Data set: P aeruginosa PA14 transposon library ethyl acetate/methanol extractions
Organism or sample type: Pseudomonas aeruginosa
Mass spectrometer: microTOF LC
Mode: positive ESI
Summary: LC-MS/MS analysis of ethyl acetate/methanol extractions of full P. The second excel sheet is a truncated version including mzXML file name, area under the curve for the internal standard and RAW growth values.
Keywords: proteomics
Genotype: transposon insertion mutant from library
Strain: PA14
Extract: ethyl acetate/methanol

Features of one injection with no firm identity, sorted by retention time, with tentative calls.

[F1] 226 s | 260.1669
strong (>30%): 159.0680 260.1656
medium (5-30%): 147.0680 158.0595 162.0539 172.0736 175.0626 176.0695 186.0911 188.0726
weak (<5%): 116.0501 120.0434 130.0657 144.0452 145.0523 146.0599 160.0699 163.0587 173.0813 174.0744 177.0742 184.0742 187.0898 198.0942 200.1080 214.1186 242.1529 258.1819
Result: Likely calcium adduct ion: CaC15H26N+. Confidence 0.70.

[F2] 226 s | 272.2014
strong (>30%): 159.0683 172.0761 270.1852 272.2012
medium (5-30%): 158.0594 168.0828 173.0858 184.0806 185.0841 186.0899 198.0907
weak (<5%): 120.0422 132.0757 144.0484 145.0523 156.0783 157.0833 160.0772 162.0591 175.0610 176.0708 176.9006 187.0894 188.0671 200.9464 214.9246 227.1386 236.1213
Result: Ion formula probably C18H26NO+. A better scan would help confirm this.

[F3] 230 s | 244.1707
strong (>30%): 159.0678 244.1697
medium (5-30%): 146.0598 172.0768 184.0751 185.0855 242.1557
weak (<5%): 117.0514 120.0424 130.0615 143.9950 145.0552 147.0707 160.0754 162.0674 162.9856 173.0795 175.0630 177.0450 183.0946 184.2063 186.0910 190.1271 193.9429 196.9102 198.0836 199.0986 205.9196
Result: Likely formula C16H21NO ([M+H]+, ion C16H22NO+). A better scan would help confirm this. Confidence 0.73.
Peak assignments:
146.0598: C9H8NO+
160.0754: C10H10NO+
172.0768: C11H10NO+
244.1697: precursor
Structure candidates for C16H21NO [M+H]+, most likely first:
HHQ, CCCCCCCc1cc(=O)c2ccccc2[nH]1 0.13
2-(5-methylhexyl)-1H-quinolin-4-one, CC(C)CCCCc1cc(=O)c2ccccc2[nH]1 0.05
2-hexyl-3-methyl-1H-quinolin-4-one, CCCCCCc1[nH]c2ccccc2c(=O)c1C (in silico) 0.03
something else 0.79

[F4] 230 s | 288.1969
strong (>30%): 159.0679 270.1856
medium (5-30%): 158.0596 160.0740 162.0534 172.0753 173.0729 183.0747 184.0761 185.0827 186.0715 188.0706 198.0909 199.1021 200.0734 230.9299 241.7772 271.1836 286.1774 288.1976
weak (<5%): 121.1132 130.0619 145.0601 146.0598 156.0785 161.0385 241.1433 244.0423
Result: Ion formula C18H26NO2+; adduct and structure open. Class: Quinolines and derivatives. A better scan would help confirm this. Confidence 0.90.
Peak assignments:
158.0596: C10H8NO+
162.0534: C9H8NO2+
172.0753: C11H10NO+
188.0706: C11H10NO2+
270.1856: C18H24NO+
288.1976: precursor

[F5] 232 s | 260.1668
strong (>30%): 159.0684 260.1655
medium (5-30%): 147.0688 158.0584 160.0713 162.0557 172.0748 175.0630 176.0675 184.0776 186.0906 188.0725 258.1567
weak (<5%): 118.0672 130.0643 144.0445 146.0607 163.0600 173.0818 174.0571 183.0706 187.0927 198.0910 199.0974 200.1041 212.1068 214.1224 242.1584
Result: Likely calcium adduct ion: CaC15H26N+. Confidence 0.70.

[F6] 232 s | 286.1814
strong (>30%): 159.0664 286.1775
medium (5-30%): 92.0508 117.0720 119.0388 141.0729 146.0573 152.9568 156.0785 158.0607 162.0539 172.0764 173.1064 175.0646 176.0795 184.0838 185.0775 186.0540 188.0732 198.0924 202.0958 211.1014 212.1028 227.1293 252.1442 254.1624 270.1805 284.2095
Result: Ion formula probably C18H24NO2+.

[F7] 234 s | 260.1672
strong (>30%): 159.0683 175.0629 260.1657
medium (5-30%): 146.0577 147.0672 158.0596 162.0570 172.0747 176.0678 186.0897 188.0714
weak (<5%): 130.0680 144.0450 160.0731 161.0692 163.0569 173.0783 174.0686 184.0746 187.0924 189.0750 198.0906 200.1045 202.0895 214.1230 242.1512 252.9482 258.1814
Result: Likely calcium adduct ion: CaC15H26N+. Confidence 0.70.

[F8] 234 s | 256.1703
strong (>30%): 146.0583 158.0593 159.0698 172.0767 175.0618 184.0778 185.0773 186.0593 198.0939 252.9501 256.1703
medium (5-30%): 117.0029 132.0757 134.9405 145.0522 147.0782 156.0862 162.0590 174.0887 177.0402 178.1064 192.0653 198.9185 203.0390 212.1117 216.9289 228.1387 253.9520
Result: Ion formula C17H22NO+; adduct and structure open. Some main peaks are unassigned, so the spectrum may be mixed.

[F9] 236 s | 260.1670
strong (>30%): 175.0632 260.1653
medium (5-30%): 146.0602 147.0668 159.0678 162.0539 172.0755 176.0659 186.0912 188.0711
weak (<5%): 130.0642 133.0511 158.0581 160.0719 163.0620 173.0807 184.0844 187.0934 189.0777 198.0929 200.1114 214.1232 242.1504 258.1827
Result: Likely calcium adduct ion: CaC15H26N+. Confidence 0.70.

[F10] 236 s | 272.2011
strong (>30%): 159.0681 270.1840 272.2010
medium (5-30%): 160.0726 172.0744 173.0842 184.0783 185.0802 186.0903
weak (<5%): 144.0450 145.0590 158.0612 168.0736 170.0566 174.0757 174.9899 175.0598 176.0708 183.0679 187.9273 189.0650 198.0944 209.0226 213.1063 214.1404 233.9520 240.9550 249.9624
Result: Likely formula C18H25NO ([M+H]+, ion C18H26NO+). A better scan would help confirm this. Confidence 0.70.
Peak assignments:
172.0744: C11H10NO+
186.0903: C12H12NO+
272.2010: precursor
Structure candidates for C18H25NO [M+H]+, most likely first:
2-Nonylquinolin-4(1h)-One, CCCCCCCCCc1cc(=O)c2ccccc2[nH]1 0.11
3-methyl-2-octyl-1H-quinolin-4-one, CCCCCCCCc1[nH]c2ccccc2c(=O)c1C 0.04
something else 0.85

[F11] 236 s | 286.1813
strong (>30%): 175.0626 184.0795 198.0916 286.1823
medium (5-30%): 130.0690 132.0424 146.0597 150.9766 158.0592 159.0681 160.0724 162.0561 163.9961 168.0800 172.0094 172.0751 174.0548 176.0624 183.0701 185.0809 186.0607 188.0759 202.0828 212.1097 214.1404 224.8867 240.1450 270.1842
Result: [M+H]+ of C18H23NO2; best candidate, uncertain: 1-hydroxy-2-(non-1-en-1-yl)quinolin-4-one, CCCCCCCC=Cc1cc(=O)c2ccccc2n1O.

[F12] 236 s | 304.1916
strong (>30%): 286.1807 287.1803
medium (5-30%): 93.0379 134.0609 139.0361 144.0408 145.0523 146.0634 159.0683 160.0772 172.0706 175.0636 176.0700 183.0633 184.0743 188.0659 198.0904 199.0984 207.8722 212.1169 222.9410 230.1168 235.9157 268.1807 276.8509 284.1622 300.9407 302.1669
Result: Ion formula probably C18H26NO3+. Confidence 0.61.
Peak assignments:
134.0609: C8H8NO+
160.0772: C10H10NO+
176.0700: C10H10NO2+
230.1168: C14H16NO2+
286.1807: C18H24NO2+

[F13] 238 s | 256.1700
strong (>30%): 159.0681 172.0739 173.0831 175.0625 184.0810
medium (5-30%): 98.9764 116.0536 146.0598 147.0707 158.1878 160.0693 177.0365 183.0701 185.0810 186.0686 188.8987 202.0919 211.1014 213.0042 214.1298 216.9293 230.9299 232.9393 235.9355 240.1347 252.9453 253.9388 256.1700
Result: Ion formula probably C17H22NO+. Some main peaks are unassigned, so the spectrum may be mixed.

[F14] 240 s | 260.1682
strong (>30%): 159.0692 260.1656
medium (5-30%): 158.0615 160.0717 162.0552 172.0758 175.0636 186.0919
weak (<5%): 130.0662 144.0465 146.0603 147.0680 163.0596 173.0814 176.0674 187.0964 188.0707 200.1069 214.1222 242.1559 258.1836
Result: Likely calcium adduct ion: CaC15H26N+. Confidence 0.70.

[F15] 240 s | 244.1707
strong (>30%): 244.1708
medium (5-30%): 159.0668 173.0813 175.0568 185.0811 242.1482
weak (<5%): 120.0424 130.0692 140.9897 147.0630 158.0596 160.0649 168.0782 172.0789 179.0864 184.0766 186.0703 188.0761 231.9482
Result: Ion formula probably C16H22NO+. A better scan would help confirm this.

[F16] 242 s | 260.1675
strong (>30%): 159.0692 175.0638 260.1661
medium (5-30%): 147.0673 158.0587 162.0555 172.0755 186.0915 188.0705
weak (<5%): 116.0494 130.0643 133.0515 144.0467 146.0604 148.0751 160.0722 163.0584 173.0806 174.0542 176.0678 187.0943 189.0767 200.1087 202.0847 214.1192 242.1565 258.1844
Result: Likely calcium adduct ion: CaC15H26N+. Confidence 0.70.

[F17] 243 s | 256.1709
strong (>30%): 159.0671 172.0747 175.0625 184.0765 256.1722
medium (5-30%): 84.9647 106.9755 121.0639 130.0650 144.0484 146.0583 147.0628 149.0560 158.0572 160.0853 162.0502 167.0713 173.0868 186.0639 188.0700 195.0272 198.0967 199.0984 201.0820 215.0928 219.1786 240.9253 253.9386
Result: Likely calcium adduct ion: CaC13H28O2+. Confidence 0.65.

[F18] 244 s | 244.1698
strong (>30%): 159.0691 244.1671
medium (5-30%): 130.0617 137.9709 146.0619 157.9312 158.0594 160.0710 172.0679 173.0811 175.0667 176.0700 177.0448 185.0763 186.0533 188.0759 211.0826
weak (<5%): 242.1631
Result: Likely formula C16H21NO ([M+H]+, ion C16H22NO+).

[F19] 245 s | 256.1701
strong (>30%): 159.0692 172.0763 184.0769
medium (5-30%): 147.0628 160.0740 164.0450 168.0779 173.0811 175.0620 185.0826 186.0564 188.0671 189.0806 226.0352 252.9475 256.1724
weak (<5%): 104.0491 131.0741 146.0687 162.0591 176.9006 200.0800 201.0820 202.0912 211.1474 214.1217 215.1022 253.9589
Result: Likely calcium adduct ion: CaC13H28O2+. Confidence 0.65.
